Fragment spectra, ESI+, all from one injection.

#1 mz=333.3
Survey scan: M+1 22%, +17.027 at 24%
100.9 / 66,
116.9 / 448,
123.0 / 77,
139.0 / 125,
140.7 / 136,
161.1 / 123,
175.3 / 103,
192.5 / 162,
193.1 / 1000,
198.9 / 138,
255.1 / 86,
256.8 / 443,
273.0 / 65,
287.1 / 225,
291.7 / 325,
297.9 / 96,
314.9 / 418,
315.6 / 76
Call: Ion formula probably C19H41O4+. The call may need more than this one scan. Observed at 20.7 min. Energy setting: 35.

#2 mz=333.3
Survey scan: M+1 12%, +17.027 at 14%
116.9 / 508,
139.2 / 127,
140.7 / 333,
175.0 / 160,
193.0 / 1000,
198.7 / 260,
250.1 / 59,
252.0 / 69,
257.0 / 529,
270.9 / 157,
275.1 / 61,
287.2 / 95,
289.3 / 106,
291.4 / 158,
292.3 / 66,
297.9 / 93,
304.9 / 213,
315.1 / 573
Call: Ion formula probably C19H41O4+. The call may need more than this one scan. Observed at 20.8 min. Energy setting: 35.

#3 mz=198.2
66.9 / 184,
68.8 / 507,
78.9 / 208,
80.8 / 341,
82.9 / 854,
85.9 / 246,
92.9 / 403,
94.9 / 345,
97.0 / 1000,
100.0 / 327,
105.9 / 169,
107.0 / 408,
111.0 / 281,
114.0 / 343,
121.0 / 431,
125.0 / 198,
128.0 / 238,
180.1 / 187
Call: Ion formula probably C12H24NO+. The call may need more than this one scan. The spectrum may be mixed. Observed at 20.9 min. Energy setting: 35.

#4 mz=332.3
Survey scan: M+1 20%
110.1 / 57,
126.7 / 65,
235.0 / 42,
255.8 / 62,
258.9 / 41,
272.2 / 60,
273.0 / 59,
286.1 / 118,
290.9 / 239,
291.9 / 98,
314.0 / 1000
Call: Ion formula probably C18H38NO4+. The call may need more than this one scan. Observed at 21.0 min. Energy setting: 35.

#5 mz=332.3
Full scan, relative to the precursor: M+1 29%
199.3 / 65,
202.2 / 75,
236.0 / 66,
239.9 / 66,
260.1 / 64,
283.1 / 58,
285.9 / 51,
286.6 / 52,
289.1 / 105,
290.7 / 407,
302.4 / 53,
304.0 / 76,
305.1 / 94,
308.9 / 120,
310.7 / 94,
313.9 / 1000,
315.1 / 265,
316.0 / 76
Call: Ion formula probably C18H38NO4+. The call may need more than this one scan. Observed at 21.1 min. Energy setting: 35.

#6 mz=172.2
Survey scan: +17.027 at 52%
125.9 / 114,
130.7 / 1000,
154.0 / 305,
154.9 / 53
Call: Ion formula probably C10H22NO+. The call may need more than this one scan. Observed at 21.2 min. Energy setting: 35.

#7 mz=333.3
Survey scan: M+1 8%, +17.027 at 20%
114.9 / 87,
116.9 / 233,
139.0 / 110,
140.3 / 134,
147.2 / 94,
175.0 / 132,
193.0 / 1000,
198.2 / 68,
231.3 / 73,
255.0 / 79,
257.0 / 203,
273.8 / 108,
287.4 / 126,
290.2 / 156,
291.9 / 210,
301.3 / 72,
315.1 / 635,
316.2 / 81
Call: Ion formula probably C19H41O4+. The call may need more than this one scan. Observed at 21.2 min. Energy setting: 35.

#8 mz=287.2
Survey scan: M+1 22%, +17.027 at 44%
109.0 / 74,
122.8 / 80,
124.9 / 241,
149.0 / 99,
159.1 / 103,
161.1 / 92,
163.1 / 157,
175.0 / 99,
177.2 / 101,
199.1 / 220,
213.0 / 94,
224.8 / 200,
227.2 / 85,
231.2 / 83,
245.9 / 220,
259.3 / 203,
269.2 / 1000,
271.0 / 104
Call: Ion formula probably C16H31O4+. The call may need more than this one scan. Observed at 21.3 min. Energy setting: 35.

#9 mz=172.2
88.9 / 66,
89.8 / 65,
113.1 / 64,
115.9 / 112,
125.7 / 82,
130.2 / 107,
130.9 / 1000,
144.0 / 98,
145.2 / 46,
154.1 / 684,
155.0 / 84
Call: Ion formula probably C10H22NO+. The call may need more than this one scan. The spectrum may be mixed. Observed at 21.6 min. Energy setting: 35.

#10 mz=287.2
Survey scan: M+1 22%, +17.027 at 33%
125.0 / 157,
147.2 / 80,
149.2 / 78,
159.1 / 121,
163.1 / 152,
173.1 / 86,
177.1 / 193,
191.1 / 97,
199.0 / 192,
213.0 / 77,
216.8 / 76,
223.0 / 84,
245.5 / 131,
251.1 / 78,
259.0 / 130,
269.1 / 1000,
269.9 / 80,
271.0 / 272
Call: Ion formula probably C16H31O4+. The call may need more than this one scan. Observed at 21.7 min. Energy setting: 35.

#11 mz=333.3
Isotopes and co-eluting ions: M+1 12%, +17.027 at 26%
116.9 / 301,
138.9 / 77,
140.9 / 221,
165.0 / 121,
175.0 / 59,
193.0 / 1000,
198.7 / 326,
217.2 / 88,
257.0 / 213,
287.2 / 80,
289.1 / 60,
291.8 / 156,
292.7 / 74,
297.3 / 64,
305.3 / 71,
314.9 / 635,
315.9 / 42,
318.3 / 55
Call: Ion formula probably C19H41O4+. The call may need more than this one scan. Observed at 21.7 min. Energy setting: 35.

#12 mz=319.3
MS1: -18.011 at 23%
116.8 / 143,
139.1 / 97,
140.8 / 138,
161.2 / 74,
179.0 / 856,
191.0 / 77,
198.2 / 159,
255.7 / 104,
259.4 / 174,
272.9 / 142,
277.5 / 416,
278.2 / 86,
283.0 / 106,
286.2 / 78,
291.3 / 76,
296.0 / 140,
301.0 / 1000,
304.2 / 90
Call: Ion formula probably C18H39O4+. The call may need more than this one scan. Observed at 22.0 min. Energy setting: 35.

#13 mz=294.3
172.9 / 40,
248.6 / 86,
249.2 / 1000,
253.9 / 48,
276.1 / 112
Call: Ion formula probably C15H36NO4+. The call may need more than this one scan. Observed at 22.0 min. Energy setting: 35.

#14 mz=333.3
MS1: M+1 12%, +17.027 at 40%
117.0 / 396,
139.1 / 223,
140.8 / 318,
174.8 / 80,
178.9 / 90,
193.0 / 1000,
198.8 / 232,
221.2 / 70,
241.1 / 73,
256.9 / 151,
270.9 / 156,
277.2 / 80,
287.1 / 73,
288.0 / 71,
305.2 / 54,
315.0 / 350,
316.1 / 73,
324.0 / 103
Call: Ion formula probably C19H41O4+. The call may need more than this one scan. Observed at 22.0 min. Energy setting: 35.

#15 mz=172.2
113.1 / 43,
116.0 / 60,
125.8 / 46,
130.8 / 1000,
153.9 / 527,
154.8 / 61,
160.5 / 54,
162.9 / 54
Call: Ion formula probably C10H22NO+. The call may need more than this one scan. The spectrum may be mixed. Observed at 22.1 min. Energy setting: 35.

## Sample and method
Mass spectrometer: LTQ-FT (Thermo Fisher Scientific)
Sample metadata: blank injection
Dataset: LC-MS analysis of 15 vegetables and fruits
